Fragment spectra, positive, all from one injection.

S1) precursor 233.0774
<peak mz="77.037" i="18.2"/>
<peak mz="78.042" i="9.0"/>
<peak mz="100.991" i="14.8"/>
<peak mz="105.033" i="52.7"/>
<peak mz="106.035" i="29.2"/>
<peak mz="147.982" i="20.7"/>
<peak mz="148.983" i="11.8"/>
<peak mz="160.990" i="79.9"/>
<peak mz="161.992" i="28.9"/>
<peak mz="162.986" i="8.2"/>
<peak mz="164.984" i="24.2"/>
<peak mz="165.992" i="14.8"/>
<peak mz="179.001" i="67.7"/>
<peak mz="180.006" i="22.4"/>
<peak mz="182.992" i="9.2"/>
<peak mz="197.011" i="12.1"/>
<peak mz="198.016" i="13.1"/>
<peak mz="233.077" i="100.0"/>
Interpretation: Composition C11H14NaO4+; not identified further. Some main peaks are unassigned, so the spectrum may be mixed. Eluted at 3.7 min.

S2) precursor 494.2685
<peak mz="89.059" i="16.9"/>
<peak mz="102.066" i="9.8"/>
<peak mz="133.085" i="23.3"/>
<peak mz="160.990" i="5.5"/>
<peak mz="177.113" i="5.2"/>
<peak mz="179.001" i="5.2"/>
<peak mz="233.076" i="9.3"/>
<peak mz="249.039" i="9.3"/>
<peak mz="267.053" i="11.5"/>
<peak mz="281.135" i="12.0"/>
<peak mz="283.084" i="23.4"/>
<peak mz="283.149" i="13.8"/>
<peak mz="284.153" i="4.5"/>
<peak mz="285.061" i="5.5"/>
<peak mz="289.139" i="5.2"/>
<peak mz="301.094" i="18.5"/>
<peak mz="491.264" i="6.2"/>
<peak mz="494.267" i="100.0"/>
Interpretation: Small ions: 89.059 C4H9O2+. Eluted at 3.8 min.

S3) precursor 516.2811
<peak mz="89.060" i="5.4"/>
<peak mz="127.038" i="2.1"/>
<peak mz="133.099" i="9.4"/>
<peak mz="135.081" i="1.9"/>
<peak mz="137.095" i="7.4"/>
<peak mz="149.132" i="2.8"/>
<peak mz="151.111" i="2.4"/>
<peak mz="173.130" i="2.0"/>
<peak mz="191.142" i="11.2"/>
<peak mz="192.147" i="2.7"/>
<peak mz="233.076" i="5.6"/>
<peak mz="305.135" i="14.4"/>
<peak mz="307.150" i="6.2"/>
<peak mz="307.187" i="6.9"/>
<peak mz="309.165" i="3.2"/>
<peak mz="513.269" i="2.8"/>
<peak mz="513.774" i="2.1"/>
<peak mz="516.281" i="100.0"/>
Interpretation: Small ions: 89.060 C4H9O2+. Eluted at 3.8 min.

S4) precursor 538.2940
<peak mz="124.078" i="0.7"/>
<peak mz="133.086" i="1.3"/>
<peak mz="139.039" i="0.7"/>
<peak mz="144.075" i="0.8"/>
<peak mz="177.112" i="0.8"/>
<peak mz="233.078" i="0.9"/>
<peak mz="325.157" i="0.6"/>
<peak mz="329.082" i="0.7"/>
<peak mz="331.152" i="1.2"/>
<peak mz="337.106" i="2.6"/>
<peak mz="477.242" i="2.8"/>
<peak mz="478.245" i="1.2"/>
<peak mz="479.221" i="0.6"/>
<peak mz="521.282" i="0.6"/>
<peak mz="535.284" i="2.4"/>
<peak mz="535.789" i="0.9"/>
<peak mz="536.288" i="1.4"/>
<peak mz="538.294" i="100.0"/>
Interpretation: Losses from the precursor: C3H9N to 479.221. Small ions: 144.075 C5H10N3O2+. Eluted at 3.8 min.

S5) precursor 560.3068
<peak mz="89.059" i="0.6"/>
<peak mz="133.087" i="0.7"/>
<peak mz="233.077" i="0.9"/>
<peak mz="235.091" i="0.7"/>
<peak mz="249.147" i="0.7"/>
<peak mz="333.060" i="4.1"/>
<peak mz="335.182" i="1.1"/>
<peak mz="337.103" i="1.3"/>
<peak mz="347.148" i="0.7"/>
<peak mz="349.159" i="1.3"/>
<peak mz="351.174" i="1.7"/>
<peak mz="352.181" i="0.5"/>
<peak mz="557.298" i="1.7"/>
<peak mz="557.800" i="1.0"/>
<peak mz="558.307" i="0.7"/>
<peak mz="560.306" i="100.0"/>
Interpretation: Best ion formula, uncertain: C27H46NO11+. This scan alone may not settle the call. Eluted at 3.9 min.

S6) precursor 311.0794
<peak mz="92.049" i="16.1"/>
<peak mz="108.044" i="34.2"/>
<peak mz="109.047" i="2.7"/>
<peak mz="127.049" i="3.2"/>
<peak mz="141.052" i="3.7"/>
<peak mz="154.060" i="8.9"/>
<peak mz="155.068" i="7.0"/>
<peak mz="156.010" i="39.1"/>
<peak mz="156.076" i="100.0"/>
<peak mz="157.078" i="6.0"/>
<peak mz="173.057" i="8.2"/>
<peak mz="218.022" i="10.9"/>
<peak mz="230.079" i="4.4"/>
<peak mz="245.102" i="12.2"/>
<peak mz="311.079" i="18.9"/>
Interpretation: [M+H]+ of C12H14N4O4S; a weak lead is Sulfadimethoxine, COc1cc(NS(=O)(=O)c2ccc(N)cc2)nc(OC)n1 or something close to it. This scan alone may not settle the call. Eluted at 3.9 min.
Ranked candidates for C12H14N4O4S [M+H]+: Sulfadimethoxine, COc1cc(NS(=O)(=O)c2ccc(N)cc2)nc(OC)n1, p=0.24 | Sulfadoxine, COc1ncnc(NS(=O)(=O)c2ccc(N)cc2)c1OC, p=0.07 | sulphamoprine, COc1cc(OC)nc(NS(=O)(=O)c2ccc(N)cc2)n1, p=0.03 | something else, p=0.66
Annotated peaks: 311.079 = C12H15N4O4S+ precursor | 245.102 = C12H13N4O2+ (H2O2S lost) | 173.057 = C6H9N2O4+ (C6H6N2S lost) | 156.076 = C6H10N3O2+ (C6H5NO2S lost) | 154.060 = C6H8N3O2+ (C6H7NO2S lost) | 108.044 = C6H6NO+ | 92.049 = C6H6N+

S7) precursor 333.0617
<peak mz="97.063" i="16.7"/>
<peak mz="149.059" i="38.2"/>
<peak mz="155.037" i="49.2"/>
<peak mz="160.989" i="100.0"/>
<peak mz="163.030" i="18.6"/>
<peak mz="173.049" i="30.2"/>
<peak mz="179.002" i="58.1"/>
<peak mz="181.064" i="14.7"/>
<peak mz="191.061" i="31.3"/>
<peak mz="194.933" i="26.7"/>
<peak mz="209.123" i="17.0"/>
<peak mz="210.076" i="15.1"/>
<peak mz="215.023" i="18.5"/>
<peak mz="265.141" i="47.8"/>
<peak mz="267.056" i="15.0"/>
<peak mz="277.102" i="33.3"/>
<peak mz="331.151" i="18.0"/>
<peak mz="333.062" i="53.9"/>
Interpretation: [M+Na]+ of C12H14N4O4S; best candidate, uncertain: Sulfadimethoxine, COc1cc(NS(=O)(=O)c2ccc(N)cc2)nc(OC)n1. This ion alone may not settle the call. Eluted at 3.9 min.
Annotated peaks: 333.062 = C12H14N4NaO4S+ precursor | 267.056 = C10H11N4O3S+ (C2H3NaO lost) | 97.063 = C4H10NaO+

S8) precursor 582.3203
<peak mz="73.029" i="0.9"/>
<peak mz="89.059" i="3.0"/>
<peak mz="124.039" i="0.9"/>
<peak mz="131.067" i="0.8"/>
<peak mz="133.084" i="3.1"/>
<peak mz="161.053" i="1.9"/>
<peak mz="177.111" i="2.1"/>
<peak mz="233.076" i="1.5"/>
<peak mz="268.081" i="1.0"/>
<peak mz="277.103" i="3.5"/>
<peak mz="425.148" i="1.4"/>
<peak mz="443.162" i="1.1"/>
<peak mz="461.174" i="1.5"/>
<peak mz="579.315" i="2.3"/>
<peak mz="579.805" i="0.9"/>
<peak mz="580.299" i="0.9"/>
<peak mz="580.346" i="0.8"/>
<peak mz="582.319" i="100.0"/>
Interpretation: Small ions: 89.059 C4H9O2+, 73.029 C3H5O2+. Eluted at 3.9 min.

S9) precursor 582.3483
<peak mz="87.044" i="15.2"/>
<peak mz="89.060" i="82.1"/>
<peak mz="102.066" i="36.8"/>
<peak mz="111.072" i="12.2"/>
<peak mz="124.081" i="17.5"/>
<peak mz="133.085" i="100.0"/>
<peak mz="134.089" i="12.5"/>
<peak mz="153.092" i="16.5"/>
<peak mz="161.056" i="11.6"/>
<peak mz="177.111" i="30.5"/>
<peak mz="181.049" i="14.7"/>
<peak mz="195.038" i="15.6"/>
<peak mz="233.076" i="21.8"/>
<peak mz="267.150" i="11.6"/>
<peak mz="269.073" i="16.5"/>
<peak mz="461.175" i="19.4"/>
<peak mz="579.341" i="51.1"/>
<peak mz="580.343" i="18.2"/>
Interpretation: Best ion formula, uncertain: C27H52NO12+. Eluted at 3.9 min.
Annotated peaks: 181.049 = C9H9O4+ | 177.111 = C8H17O4+ | 153.092 = C9H13O2+ | 133.085 = C6H13O3+ | 89.060 = C4H9O2+ | 87.044 = C4H7O2+

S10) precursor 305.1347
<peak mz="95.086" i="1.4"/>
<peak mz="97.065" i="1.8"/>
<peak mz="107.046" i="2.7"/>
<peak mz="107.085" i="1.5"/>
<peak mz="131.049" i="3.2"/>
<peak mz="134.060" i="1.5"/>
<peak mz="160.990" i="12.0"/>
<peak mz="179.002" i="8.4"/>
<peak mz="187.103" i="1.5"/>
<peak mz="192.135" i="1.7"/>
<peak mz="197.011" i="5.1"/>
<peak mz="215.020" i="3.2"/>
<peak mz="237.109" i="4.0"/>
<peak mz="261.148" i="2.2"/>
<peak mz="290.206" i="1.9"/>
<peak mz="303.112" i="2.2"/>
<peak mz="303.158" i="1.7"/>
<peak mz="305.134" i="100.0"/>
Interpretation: Best ion formula, uncertain: C15H22NaO5+. This scan alone may not settle the call. Eluted at 4.0 min.

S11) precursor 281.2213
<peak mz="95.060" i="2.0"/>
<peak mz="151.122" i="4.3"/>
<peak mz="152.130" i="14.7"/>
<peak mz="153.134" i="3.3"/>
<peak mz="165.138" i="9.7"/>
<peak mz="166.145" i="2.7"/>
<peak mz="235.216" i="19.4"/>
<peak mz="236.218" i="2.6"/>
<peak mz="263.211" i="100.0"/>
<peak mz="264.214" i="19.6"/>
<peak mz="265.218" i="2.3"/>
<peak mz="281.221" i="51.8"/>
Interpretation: Best ion formula, uncertain: C16H29N2O2+. Eluted at 4.0 min.
Annotated peaks: 281.221 = C16H29N2O2+ precursor | 263.211 = C16H27N2O+ (H2O lost) | 235.216 = C15H27N2+ (CH2O2 lost) | 165.138 = C10H17N2+ (C6H12O2 lost) | 151.122 = C9H15N2+ (C7H14O2 lost)

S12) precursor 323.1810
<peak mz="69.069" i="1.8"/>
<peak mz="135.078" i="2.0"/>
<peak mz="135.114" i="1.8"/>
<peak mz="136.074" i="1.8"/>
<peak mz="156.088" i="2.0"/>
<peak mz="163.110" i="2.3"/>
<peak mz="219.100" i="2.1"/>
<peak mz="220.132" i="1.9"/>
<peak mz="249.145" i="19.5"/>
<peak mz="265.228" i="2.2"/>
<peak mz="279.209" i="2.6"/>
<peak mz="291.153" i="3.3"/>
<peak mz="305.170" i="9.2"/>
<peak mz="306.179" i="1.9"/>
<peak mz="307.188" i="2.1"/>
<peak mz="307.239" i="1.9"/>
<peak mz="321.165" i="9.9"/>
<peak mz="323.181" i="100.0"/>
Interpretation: Best ion formula, uncertain: C16H28NaO5+. This scan alone may not settle the call. Eluted at 4.1 min.
Annotated peaks: 323.181 = C16H28NaO5+ precursor | 305.170 = C16H26NaO4+ (H2O lost) | 249.145 = C13H22NaO3+ (C3H6O2 lost) | 163.110 = C9H16NaO+ (C7H12O4 lost) | 135.078 = C7H12NaO+ (C9H16O4 lost) | 69.069 = C5H9+

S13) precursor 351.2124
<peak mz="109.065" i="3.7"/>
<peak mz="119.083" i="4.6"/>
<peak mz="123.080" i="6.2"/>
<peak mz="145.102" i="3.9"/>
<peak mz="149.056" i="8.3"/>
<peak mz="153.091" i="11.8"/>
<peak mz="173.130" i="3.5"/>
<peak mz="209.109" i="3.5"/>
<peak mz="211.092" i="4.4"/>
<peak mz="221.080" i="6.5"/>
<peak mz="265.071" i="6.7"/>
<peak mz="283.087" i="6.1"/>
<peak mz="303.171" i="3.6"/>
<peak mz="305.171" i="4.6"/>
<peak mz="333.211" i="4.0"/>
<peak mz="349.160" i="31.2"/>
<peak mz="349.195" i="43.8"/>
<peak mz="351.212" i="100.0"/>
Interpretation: Best ion formula, uncertain: C18H32NaO5+. This scan alone may not settle the call. Eluted at 4.1 min.

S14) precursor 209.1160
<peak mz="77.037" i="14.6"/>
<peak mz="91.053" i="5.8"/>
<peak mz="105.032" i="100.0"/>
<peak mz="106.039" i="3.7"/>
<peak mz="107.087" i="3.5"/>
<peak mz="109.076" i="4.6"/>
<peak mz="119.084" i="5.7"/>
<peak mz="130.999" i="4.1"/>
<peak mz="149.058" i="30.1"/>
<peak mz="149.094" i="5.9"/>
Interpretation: Likely formula C12H16O3 ([M+H]+, ion C12H17O3+). Class: Benzene and substituted derivatives. This scan alone may not settle the call. Eluted at 4.1 min.
Ranked candidates for C12H16O3 [M+H]+: 2-propoxyethyl benzoate, CCCOCCOC(=O)c1ccccc1, p=0.27 | 2-propan-2-yloxyethyl benzoate, CC(C)OCCOC(=O)c1ccccc1, p=0.07 | something else, p=0.66
Annotated peaks: 119.084 = C9H11+ (C3H6O3 lost) | 105.032 = C7H5O+ (C5H12O2 lost) | 91.053 = C7H7+ (C5H10O3 lost) | 77.037 = C6H5+ (C6H12O3 lost)

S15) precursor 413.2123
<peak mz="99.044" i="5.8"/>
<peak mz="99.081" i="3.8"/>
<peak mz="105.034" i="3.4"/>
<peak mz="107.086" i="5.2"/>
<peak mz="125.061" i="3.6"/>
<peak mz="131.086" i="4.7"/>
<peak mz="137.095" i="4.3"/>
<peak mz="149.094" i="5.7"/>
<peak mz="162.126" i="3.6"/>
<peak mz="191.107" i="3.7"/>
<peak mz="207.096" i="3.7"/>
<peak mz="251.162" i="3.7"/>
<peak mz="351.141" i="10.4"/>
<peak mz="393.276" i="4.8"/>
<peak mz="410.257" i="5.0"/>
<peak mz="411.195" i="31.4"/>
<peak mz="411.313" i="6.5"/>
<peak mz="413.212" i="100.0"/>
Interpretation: Losses from the precursor: C6H10O5 to 251.162. Small ions: 107.086 C8H11+. Eluted at 4.3 min.

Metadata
Organism: Homo sapiens
Instrument: maXis
Preparation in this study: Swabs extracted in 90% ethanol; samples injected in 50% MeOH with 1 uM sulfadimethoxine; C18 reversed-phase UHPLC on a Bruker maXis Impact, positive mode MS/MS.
Treatment: before probiotic supplement
Method: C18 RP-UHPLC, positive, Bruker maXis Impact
Material: rectal swab
Clinical group: pregnant
Dataset: Seed - Probiotic Supplement During Pregnancy
Tags: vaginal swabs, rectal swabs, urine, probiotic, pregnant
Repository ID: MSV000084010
